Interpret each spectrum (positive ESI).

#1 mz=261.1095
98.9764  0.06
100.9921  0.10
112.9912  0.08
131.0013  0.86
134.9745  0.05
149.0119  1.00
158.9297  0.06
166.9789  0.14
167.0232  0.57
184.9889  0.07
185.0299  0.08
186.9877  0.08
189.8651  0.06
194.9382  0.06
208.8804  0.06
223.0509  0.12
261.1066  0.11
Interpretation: Reads as calcium adduct ion (CaC7H22N2O4Na+). It comes off at 12.3 min.

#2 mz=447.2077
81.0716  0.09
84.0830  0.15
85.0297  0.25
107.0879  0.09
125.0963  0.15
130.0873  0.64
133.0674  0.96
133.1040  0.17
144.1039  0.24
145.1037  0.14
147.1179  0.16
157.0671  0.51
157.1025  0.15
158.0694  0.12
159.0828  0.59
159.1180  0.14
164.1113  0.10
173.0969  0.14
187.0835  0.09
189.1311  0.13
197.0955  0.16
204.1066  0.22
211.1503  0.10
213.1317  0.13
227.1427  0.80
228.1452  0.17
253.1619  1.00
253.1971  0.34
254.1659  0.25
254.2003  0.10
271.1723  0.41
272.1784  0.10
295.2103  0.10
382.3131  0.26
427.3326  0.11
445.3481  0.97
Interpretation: Mass differences fit C6H8O6 to 271.1723. Ion formula probably C24H31O8+. This scan alone may not settle the call. It comes off at 3.6 min.
Possible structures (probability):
  28% Estrone-3-(beta-D-glucuronide), CC12CCC3c4ccc(OC5OC(C(=O)O)C(O)C(O)C5O)cc4CCC3C1CCC2=O as [M+H]+
  8% 16-Glucuronide-estriol, CC12CCC3c4ccc(O)cc4CCC3C1CC(OC1OC(C(=O)O)C(O)C(O)C1O)C2O as [M+H-H2O]+
  64% other

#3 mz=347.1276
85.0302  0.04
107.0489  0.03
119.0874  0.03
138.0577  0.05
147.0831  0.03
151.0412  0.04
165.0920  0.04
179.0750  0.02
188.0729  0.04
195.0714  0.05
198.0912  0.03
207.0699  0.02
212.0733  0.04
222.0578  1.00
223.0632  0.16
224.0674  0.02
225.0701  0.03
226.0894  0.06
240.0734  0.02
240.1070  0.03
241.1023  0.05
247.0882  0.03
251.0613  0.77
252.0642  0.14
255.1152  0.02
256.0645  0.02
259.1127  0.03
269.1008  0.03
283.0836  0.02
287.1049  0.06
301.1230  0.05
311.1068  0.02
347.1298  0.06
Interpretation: Ion formula probably C17H19N2O6+. This scan alone may not settle the call. It comes off at 3.3 min.

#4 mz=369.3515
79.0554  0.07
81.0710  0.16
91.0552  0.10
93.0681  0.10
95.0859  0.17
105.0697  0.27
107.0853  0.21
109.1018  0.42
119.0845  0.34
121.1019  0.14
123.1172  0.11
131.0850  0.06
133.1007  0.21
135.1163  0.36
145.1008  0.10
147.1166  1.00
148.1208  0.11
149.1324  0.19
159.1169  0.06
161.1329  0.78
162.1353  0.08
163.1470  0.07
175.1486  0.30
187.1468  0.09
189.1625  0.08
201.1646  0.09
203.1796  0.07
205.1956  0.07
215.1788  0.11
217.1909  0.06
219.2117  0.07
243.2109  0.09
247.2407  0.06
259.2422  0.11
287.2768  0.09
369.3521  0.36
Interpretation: Fragments: 161.1329 C12H17+, 147.1166 C11H15+. [M+H-2H2O]+ of C27H48O2; a weak lead is 5-beta-cholestan-3-beta,6-beta-diol, CC(C)CCCC(C)C1CCC2C3CC(O)C4CC(O)CCC4(C)C3CCC12C or something close to it. Likely class: Steroids and steroid derivatives. It comes off at 10.5 min.
Possible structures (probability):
  30% Cholesterol, CC(C)CCCC(C)C1CCC2C3CC=C4CC(O)CCC4(C)C3CCC12C as [M+H-H2O]+
  5% 5-beta-cholestan-3-beta,6-beta-diol, CC(C)CCCC(C)C1CCC2C3CC(O)C4CC(O)CCC4(C)C3CCC12C as [M+H-2H2O]+
  65% other

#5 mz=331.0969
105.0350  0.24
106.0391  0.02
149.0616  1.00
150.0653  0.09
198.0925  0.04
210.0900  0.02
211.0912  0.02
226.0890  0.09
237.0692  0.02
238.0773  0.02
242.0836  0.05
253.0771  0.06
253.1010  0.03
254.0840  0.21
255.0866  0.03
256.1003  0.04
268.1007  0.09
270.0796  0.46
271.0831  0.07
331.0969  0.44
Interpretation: Ion formula probably C19H16NaO4+. Another ion of the same compound would help confirm this. It comes off at 2.9 min.

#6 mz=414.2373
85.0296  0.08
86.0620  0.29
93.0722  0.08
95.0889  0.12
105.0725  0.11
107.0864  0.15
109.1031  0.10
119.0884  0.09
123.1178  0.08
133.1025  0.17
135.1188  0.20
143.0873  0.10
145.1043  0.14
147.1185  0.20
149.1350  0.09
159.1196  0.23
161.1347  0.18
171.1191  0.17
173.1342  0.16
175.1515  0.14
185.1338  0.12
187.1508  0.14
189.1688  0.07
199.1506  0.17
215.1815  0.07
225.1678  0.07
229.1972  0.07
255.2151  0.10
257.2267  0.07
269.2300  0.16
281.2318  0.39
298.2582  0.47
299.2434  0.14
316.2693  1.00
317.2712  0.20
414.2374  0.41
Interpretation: Ion formula probably C21H36NO5S+. Likely class: Steroids and steroid derivatives. It comes off at 3.9 min.

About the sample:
Organism or sample type: Homo sapiens
MS platform: maXis
Preparation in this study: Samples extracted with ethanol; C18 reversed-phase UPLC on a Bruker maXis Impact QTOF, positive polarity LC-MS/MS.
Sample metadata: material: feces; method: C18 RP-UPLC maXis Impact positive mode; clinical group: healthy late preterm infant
